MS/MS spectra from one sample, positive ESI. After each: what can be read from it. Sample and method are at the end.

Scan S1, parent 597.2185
283.1533 = 100 <C15H23O5+>
337.1064 = 64
233.0813 = 57 <C13H13O4+>
417.1572 = 26 <C15H29O13+ (C13H8O lost)>
263.0903 = 24 <C14H15O5+>
338.1071 = 20
284.1536 = 18
435.1582 = 18
325.1654 = 14 <C17H25O6+>
283.1045 = 11
335.1483 = 10 <C18H23O6+>
281.1289 = 10 <C22H17+>
339.1359 = 10
281.1015 = 9 <C14H17O6+>
325.1387 = 9 <C20H21O4+>
282.1179 = 9
221.0809 = 9 <C12H13O4+>
271.0252 = 9
265.1371 = 8
595.1942 = 8
365.1372 = 7
437.1586 = 7 <C25H25O7+ (C3H12O7 lost)>
Likely formula C28H36O14 ([M+H]+, ion C28H37O14+). This scan alone may not settle the call. Eluted at 2.4 min.

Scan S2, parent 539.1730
539.1735 = 100 <C23H32NaO13+ precursor>
267.1565 = 11
329.0879 = 5 <C14H17O9+>
477.1710 = 5 <C22H30NaO10+ (CH2O3 lost)>
211.0955 = 4 <C11H15O4+>
293.1364 = 3
233.0765 = 3 <C11H14NaO4+>
292.1236 = 2
268.1575 = 2
537.2253 = 2
337.1068 = 2
341.1424 = 2 <C13H25O10+ (C10H7NaO3 lost)>
319.1102 = 1
521.1627 = 1 <C23H30NaO12+ (H2O lost)>
267.0808 = 1
167.0717 = 1
185.0378 = 1
119.0822 = 1
295.1495 = 1
375.1778 = 1
81.0286 = 1
285.1175 = 1 <C10H21O9+>
Ion formula probably C23H32NaO13+. Eluted at 2.7 min.

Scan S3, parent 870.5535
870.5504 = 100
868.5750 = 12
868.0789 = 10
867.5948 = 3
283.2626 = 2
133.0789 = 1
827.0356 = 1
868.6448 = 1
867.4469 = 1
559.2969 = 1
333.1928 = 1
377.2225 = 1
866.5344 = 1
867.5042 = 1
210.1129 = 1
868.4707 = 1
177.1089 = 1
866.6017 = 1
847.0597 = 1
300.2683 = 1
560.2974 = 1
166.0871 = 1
Ion formula probably C40H88NO14S2+. This ion alone may not settle the call. Eluted at 5.3 min.

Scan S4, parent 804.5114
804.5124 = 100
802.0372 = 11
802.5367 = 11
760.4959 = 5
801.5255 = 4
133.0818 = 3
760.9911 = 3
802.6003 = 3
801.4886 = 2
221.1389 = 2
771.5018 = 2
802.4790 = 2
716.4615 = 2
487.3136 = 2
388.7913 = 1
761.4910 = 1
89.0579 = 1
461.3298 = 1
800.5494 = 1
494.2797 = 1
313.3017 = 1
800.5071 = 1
Low-mass fragments fit 89.0579 C4H9O2+. Eluted at 5.4 min.

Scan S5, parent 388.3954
388.3958 = 100 <C27H50N+ precursor>
296.3326 = 12 <C20H42N+ (C7H8 lost)>
297.3332 = 2
91.0466 = 1
386.2567 = 1
345.2556 = 1
[M]+ of C27H50N; a weak lead is N-Benzyldimethylstearyl ammonium, CCCCCCCCCCCCCCCCCC[N+](C)(C)Cc1ccccc1 or something close to it. Class: Benzene and substituted derivatives. This scan alone may not settle the call. Eluted at 5.7 min.
Chance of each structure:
0.67 N-Benzyldimethylstearyl ammonium, CCCCCCCCCCCCCCCCCC[N+](C)(C)Cc1ccccc1 as [M]+
0.08 N-benzylicosan-1-amine, CCCCCCCCCCCCCCCCCCCCNCc1ccccc1 as [M+H]+
0.25 none of these

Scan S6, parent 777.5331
777.5338 = 100 <C43H79NaO8P+ precursor>
227.2001 = 34 <C14H27O2+>
775.0579 = 18
775.5580 = 18
255.2325 = 17 <C16H31O2+>
186.1230 = 11
244.1659 = 8
177.1093 = 7
228.2039 = 7
133.0833 = 7
117.0880 = 7
215.1436 = 6 <C15H19O+>
175.1305 = 6 <C9H19O3+>
447.2914 = 5
233.1741 = 5 <C12H25O4+>
302.2101 = 5
256.2371 = 5
115.0732 = 4 <C6H11O2+>
273.1877 = 4
157.1022 = 4
331.2286 = 4 <C21H31O3+>
563.3770 = 4 <C31H57NaO5P+>
Ion formula probably C43H79NaO8P+. This ion alone may not settle the call. Eluted at 6.2 min.

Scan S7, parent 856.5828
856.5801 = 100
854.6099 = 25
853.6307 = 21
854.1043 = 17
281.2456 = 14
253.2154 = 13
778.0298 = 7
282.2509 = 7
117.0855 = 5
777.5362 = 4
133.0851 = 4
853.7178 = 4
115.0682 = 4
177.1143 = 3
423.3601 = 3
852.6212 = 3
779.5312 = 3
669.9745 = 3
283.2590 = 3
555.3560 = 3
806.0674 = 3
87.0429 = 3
Ion formula probably C48H84NNaO8P+. This ion alone may not settle the call. Eluted at 6.2 min.

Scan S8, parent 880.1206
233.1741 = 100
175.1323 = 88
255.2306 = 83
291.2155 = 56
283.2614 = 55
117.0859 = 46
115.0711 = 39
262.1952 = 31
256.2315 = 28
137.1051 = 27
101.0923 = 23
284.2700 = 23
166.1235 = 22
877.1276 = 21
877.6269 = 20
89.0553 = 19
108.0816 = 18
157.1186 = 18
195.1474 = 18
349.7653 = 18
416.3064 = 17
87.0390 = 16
Low-mass fragments fit 166.1235 C10H16NO+, 108.0816 C7H10N+. Eluted at 7.0 min.

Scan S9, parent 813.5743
283.2630 = 100 <C18H35O2+>
811.0813 = 100
255.2304 = 77 <C16H31O2+>
811.6038 = 48
177.1087 = 22
256.2372 = 21
284.2658 = 17
133.0863 = 16
243.1562 = 15
348.2780 = 14
89.0556 = 13
111.1075 = 12
212.1456 = 12
261.1681 = 11
793.5135 = 11
440.3798 = 11
810.6837 = 10
654.6127 = 10
253.3102 = 9
381.2272 = 9
792.1691 = 9
158.1297 = 9
Ion formula probably C47H83NaO7P+. This ion alone may not settle the call. Eluted at 7.2 min.

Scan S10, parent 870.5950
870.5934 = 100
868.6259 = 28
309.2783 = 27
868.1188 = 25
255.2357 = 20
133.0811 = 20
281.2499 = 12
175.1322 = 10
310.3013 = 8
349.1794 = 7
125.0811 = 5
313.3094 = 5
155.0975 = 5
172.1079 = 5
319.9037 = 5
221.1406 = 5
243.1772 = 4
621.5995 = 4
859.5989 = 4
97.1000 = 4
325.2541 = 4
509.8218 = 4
Low-mass fragments fit 97.1000 C7H13+. Eluted at 7.2 min.

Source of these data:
Species: Homo sapiens
Acquired on: maXis
Study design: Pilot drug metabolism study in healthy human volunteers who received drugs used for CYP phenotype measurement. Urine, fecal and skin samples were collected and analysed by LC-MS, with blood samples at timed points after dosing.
Sample metadata: material: skin; clinical group: healthy
Title: DrugMetabolism
